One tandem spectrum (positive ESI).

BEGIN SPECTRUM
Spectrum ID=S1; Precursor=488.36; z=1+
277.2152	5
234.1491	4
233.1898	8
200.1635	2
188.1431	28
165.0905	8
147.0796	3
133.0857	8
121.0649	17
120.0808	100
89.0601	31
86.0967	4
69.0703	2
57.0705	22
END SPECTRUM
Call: Low-mass fragments fit 133.0857 C6H13O3+, 121.0649 C8H9O+, 120.0808 C8H10N+, 89.0601 C4H9O2+. Possible markers: 120.0808 (phenylalanine immonium), 89.0601 (polyethylene glycol unit). It comes off at 362 s.

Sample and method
Species: Euphorbiaceae
Mass spectrometer: Q-Exactive Plus
Preparation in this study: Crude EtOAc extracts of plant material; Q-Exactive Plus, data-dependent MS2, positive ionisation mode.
Setting: New Caledonia
Extract: ethyl acetate
Method: Q-Exactive Plus, ddMS2, positive mode
Material: plant crude extract
Project: New Caledonian Euphorbiaceae part1
